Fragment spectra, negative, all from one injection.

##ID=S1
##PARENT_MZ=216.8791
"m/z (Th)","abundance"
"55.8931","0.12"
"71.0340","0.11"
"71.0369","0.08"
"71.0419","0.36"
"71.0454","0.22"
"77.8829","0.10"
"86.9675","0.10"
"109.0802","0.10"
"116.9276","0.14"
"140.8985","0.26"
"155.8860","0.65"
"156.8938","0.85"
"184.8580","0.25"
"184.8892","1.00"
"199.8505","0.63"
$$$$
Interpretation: Likely inorganic or metal-containing ion. The spectrum may be mixed. RT 1491 s. Energy setting: 21.5.

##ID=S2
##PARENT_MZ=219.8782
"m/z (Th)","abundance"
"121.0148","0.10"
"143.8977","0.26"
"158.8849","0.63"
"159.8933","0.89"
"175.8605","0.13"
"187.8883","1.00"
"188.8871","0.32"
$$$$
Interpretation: Likely inorganic or metal-containing ion. RT 1492 s. Energy setting: 21.5.

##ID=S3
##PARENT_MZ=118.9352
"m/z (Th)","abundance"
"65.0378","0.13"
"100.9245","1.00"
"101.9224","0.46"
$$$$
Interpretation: Likely inorganic or metal-containing ion. This scan alone may not settle the call. The spectrum may be mixed. RT 1492 s. Energy setting: 21.5.

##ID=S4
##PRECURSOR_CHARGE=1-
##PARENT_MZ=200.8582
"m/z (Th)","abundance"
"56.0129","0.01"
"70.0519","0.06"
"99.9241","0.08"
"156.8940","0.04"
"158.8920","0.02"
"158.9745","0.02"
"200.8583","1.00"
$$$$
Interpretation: Likely inorganic or metal-containing ion. RT 1493 s. Energy setting: 21.5.

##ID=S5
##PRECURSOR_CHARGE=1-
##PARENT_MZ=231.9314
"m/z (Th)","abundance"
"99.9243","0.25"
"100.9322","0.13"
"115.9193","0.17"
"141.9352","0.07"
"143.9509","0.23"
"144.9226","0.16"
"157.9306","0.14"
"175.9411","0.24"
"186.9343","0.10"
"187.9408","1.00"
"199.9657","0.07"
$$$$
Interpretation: Likely inorganic or metal-containing ion. RT 1493 s. Energy setting: 21.5.

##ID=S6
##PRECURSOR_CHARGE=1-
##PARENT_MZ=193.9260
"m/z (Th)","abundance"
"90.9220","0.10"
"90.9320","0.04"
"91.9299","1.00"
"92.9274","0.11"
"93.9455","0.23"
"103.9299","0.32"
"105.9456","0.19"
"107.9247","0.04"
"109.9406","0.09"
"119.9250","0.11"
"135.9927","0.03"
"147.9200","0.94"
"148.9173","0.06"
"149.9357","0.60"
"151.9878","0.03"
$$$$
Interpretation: Likely inorganic or metal-containing ion. RT 1493 s. Energy setting: 21.5.

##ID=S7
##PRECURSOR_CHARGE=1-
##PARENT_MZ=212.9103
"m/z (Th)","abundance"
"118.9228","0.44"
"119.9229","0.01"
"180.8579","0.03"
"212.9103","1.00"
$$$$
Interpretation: Likely inorganic or metal-containing ion. RT 1493 s. Energy setting: 21.5.

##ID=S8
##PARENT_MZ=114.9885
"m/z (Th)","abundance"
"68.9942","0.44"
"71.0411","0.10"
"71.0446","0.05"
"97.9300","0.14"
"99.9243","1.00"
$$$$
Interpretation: Likely inorganic or metal-containing ion. This scan alone may not settle the call. The spectrum may be mixed. RT 1493 s. Energy setting: 21.5.

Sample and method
Organism or sample type: Solanum lycopersicum
Acquired on: Thermo Q Exactive Plus Orbitrap
Preparation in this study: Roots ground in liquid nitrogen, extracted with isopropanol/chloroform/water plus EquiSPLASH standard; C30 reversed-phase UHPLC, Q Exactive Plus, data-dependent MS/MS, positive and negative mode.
Treatment: control (no waterlogging)
Strain: Moneymaker
Method: C30 reversed phase, negative mode
Material: roots
Extract: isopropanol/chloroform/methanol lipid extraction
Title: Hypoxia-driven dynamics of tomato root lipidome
